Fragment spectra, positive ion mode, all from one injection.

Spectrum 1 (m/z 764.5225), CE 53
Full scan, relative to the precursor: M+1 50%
55.0182:7[C3H3O+] 55.0546:35[C4H7+] 57.0701:7[C4H9+] 65.0388:16[C5H5+] 67.0545:54[C5H7+] 69.0700:18[C5H9+] 72.9988:3 79.0542:43[C6H7+] 81.0699:28[C6H9+] 83.0857:7[C6H11+] 91.0543:64[C7H7+] 92.0045:5 93.0701:18[C7H9+] 95.0492:24[C6H7O+] 95.0855:17[C7H11+] 97.1012:5[C7H13+] 105.0452:5 105.0702:19[C8H9+] 107.0858:5[C8H11+] 109.1015:6[C8H13+] 115.0545:5[C9H7+] 119.0854:8[C9H11+] 120.0822:4 128.0623:10 129.0701:6[C10H9+] 133.1012:4[C10H13+] 142.0255:4 298.1826:4 299.7450:5 610.6906:5 625.5187:100[C41H69O4+]
Result: Tentative composition C43H75NO8P+. RT = 6.6 min

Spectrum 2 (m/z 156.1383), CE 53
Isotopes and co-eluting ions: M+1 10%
50.9336:2 52.9270:2 58.0655:100[C3H8N+ (loss of C6H10O)] 59.0689:49 70.0653:17[C4H8N+ (loss of C5H10O)] 83.0491:4 84.0526:5 92.0024:7 116.0707:8
Result: Likely Triacetonamine, CC1(C)CC(=O)CC(C)(C)N1 (C9H17NO, [M+H]+). RT = 6.6 min.
Chance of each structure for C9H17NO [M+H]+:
  Triacetonamine, CC1(C)CC(=O)CC(C)(C)N1 (86%)
  something else (14%)

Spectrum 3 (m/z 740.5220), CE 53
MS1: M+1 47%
53.0026:6[C3HO+] 53.0390:9[C4H5+] 55.0546:21[C4H7+] 56.0578:3 57.0703:25[C4H9+] 65.0387:12[C5H5+] 67.0544:54[C5H7+] 68.0576:6 69.0700:9[C5H9+] 71.0856:8[C5H11+] 79.0543:37[C6H7+] 81.0698:23[C6H9+] 82.0733:5 85.1013:8[C6H13+] 91.0543:64[C7H7+] 92.0574:10 93.0699:14[C7H9+] 95.0492:23[C6H7O+] 95.0855:19[C7H11+] 98.9843:5[H4O4P+] 103.0543:4 105.0449:7 105.0701:20[C8H9+] 115.0547:6[C9H7+] 117.0703:5[C9H9+] 119.0856:9[C9H11+] 128.0624:5 133.1022:4 599.5015:5 600.4097:5 600.5079:100 623.0209:4
Result: Composition C41H75NO8P+; not identified further. Likely class: Glycerophospholipids. RT = 6.7 min

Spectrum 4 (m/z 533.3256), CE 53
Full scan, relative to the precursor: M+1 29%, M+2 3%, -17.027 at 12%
55.0546:22[C4H7+] 67.0544:24[C5H7+] 79.0543:23[C6H7+] 81.0698:17[C6H9+] 91.0544:41[C7H7+] 92.0049:9 93.0701:13[C7H9+] 95.0492:10[C6H7O+] 95.0857:16[C7H11+] 105.0700:34[C8H9+] 106.0735:7 107.0855:10[C8H11+] 115.0544:8[C9H7+] 117.0701:11[C9H9+] 119.0858:19[C9H11+] 126.0220:39[C2H8NO3S+] 128.0178:38 128.0622:17[C10H8+•] 129.0703:17[C10H9+] 131.0854:9[C10H11+] 133.1012:8[C10H13+] 141.0702:11[C11H9+] 142.0779:17[C11H10+•] 143.0863:13[C11H11+] 145.1016:14[C11H13+] 155.0856:11[C12H11+] 157.1018:14[C12H13+] 159.1170:9[C12H15+] 199.1479:12[C15H19+] 209.1330:12 213.1641:8[C16H21+] 227.1431:10[C16H19O+] 464.2686:13[C22H42NO7S+ (loss of C4H7N)] 482.2787:23 500.2907:55[C25H44N2O6S+•] 518.3013:100[C25H46N2O7S+•]
Result: Tentatively Taurocholic acid, CC(CCC(=O)NCCS(=O)(=O)O)C1CCC2C3C(O)CC4CC(O)CCC4(C)C3CC(O)C12C or a related isomer (C26H45NO7S, [M+NH4]+). RT = 6.7 min

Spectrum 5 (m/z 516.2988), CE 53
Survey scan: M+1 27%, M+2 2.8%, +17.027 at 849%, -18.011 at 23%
55.0545:20[C4H7+] 67.0544:23[C5H7+] 79.0543:25[C6H7+] 81.0700:22[C6H9+] 91.0543:50[C7H7+] 92.0576:18 93.0698:26[C7H9+] 95.0494:14[C6H7O+] 95.0856:17[C7H11+] 105.0699:39[C8H9+] 106.0733:16 107.0858:15[C8H11+] 108.0112:10[C2H6NO2S+] 117.0703:9[C9H9+] 119.0858:22[C9H11+] 126.0220:88[C2H8NO3S+] 128.0622:12[C10H8+•] 129.0696:11[C10H9+] 131.0855:16[C10H11+] 134.1048:9 141.0703:11[C11H9+] 142.0774:10[C11H10+•] 143.0846:18 145.1013:12[C11H13+] 155.0860:10[C12H11+] 157.1005:11[C12H13+] 158.1051:14 159.1169:13[C12H15+] 171.1168:11[C13H15+] 210.1368:14 228.1466:10 320.2471:12 338.2576:9 463.2713:100 481.2812:98 499.2927:82
Result: Composition C26H46NO7S+; not identified further. RT = 6.7 min

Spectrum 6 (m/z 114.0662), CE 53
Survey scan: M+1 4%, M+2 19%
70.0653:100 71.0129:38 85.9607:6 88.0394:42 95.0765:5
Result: C4H8N3O+; most likely C4H7N3O as [M+H]+. No structure assigned. RT = 6.7 min

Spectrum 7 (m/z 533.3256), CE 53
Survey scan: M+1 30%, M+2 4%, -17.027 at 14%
55.0546:19[C4H7+] 67.0545:21[C5H7+] 79.0543:22[C6H7+] 81.0700:22[C6H9+] 91.0542:39[C7H7+] 92.0573:7 93.0700:18[C7H9+] 95.0492:11[C6H7O+] 95.0856:13[C7H11+] 105.0699:38[C8H9+] 106.0732:10 107.0858:10[C8H11+] 117.0701:11[C9H9+] 119.0855:18[C9H11+] 126.0220:34[C2H8NO3S+] 128.0179:33 128.0624:16[C10H8+•] 129.0708:13[C10H9+] 131.0858:13[C10H11+] 133.1013:9[C10H13+] 141.0703:10[C11H9+] 142.0780:15[C11H10+•] 143.0860:14[C11H11+] 145.1016:13[C11H13+] 155.0858:10[C12H11+] 157.1018:10[C12H13+] 183.1180:8[C14H15+] 185.1326:8[C14H17+] 199.1489:11[C15H19+] 209.1322:16 213.1643:8[C16H21+] 227.1431:9[C16H19O+] 464.2700:15[C25H40N2O4S+•] 482.2794:17 500.2903:49 518.3013:100[C25H46N2O7S+•]
Result: Tentatively Taurocholic acid, CC(CCC(=O)NCCS(=O)(=O)O)C1CCC2C3C(O)CC4CC(O)CCC4(C)C3CC(O)C12C or a related isomer (C26H45NO7S, [M+NH4]+). RT = 6.7 min

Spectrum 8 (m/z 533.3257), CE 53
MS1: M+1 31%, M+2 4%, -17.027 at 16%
55.0546:17[C4H7+] 67.0544:22[C5H7+] 79.0543:21[C6H7+] 81.0700:17[C6H9+] 91.0543:43[C7H7+] 92.0576:13 93.0699:15[C7H9+] 95.0492:12[C6H7O+] 95.0856:11[C7H11+] 105.0700:33[C8H9+] 106.0733:15 107.0857:10[C8H11+] 108.0114:9[C2H6NO2S+] 117.0701:11[C9H9+] 119.0857:17[C9H11+] 126.0221:68[C2H8NO3S+] 128.0622:12[C10H8+•] 129.0696:10[C10H9+] 131.0862:9[C10H11+] 141.0700:9[C11H9+] 142.0782:11[C11H10+•] 143.0845:11 145.1016:11[C11H13+] 157.1014:11[C12H13+] 158.1046:8 200.1516:10 208.0642:9[C7H14NO4S+] 209.1326:10 210.1360:12[C11H18N2O2+•] 214.1672:9 320.2455:10[C19H32N2O2+•] 338.2560:8 463.2704:14 481.2819:19 499.2921:49 517.3027:100
Result: Tentative composition C26H49N2O7S+. RT = 6.8 min

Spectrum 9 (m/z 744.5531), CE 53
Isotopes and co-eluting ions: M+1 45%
52.9531:4 53.0025:9[C3HO+] 53.0391:4 55.0546:30[C4H7+] 57.0703:27[C4H9+] 65.0388:7[C5H5+] 67.0545:51[C5H7+] 68.0578:8 69.0701:11[C5H9+] 71.0856:11[C5H11+] 79.0543:18[C6H7+] 81.0699:38[C6H9+] 82.0731:7 82.9507:5 84.0219:4 85.1016:4 91.0543:12[C7H7+] 92.0027:8 92.0576:4 93.0700:9[C7H9+] 95.0490:5[C6H7O+] 95.0856:26[C7H11+] 96.0894:4 96.9643:4 105.0703:4 109.1013:4[C8H13+] 169.1218:5[C10H17O2+] 211.7733:4 343.0958:4 551.0446:4 603.5339:6[C39H71O4+] 604.5322:14[C38H70NO4+] 605.5453:100 719.5345:4
Result: Composition C41H79NO8P+; not identified further. RT = 6.8 min

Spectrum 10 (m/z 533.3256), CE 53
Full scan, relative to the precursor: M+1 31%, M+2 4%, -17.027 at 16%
55.0546:17[C4H7+] 67.0545:13[C5H7+] 79.0541:21[C6H7+] 81.0699:14[C6H9+] 82.0733:8 91.0544:36[C7H7+] 92.0039:20 92.0578:12 93.0699:11[C7H9+] 94.0732:7 95.0856:11[C7H11+] 103.0540:7[C8H7+] 105.0700:31[C8H9+] 106.0733:14 107.0855:14[C8H11+] 119.0856:15[C9H11+] 126.0221:14[C2H8NO3S+] 128.0178:37 128.0262:10 128.0621:9 130.0732:10 132.0892:7 133.1017:8[C10H13+] 141.0693:10[C11H9+] 156.0902:11 159.1170:7[C12H15+] 170.1048:7 184.1203:9 200.1514:9 209.1317:12[C8H21N2O2S+] 210.1362:13[C11H18N2O2+•] 228.1462:7 465.2694:12 483.2772:12 501.2915:48 519.3023:100
Result: C26H49N2O7S+; most likely C26H45NO7S as [M+NH4]+. No structure assigned. Likely class: Steroids and steroid derivatives. Another ion of the same compound would help confirm this. RT = 6.8 min

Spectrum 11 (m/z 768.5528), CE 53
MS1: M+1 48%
57.0701:28[C4H9+] 59.9153:15 67.0544:49[C5H7+] 68.9924:15 72.0809:44[C4H10N+] 77.0525:13 79.0543:29[C6H7+] 81.0700:23[C6H9+] 91.0544:84[C7H7+] 95.0492:19[C6H7O+] 101.8548:15 105.0701:29[C8H9+] 327.8841:20 599.5058:34[C39H67O4+] 627.5303:60 681.8157:20 768.5555:100[C43H79NO8P+ precursor]
Result: Tentative composition C43H79NO8P+. RT = 6.8 min

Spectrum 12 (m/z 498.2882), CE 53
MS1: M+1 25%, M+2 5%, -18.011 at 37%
55.0547:13[C4H7+] 65.0389:7[C5H5+] 67.0545:18[C5H7+] 79.0543:19[C6H7+] 81.0699:16[C6H9+] 91.0544:38[C7H7+] 92.0003:7 92.0579:10 93.0703:11[C7H9+] 95.0495:10[C6H7O+] 95.0860:10[C7H11+] 105.0700:27[C8H9+] 106.0737:13 107.0858:6[C8H11+] 108.0119:10[C2H6NO2S+] 115.0546:9[C9H7+] 117.0702:7[C9H9+] 119.0857:16[C9H11+] 126.0221:54[C2H8NO3S+] 128.0623:11[C10H8+•] 129.0710:7[C10H9+] 141.0706:7[C11H9+] 142.0786:9 143.0847:7[C11H11+] 146.1051:8 155.0858:9[C12H11+] 156.0900:6 157.1012:9[C12H13+] 171.1176:8[C13H15+] 172.1207:7 185.1333:7[C14H17+] 209.1329:9[C16H17+] 210.1370:10 338.2574:6 463.2704:100 481.2821:63
Result: Composition C26H44NO6S+; not identified further. Another ion of the same compound would help confirm this. RT = 6.8 min

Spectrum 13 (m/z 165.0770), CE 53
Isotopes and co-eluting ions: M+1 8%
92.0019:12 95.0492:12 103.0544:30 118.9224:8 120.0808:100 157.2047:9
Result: Composition C7H9N4O+; not identified further. A better scan would help confirm this. Much of the strong signal is not assigned to this ion. RT = 6.8 min

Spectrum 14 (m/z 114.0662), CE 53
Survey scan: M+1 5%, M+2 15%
86.0714:8[C3H8N3+ (loss of CO)] 92.9273:2 104.0818:2 114.0663:100[C4H8N3O+ precursor]
Result: C4H8N3O+; most likely C4H7N3O as [M+H]+. No structure assigned. RT = 6.9 min.
Chance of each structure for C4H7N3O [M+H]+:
  Creatinine, CN1CC(=O)NC1=N (16%)
  something else (84%)

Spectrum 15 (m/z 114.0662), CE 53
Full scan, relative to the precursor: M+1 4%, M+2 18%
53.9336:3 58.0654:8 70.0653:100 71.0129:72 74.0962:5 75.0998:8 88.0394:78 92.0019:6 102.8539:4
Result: Composition C4H8N3O+; not identified further. A better scan would help confirm this. RT = 7.0 min

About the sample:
MS platform: Thermo Q Exactive Orbitrap
Preparation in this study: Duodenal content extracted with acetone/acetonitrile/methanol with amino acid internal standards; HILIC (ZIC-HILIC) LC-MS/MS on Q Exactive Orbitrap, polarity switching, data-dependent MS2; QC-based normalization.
Run type: pooled QC
Sample metadata: material: Duodenum; treatment group: Quality Control; sample source: Quality Control
Title: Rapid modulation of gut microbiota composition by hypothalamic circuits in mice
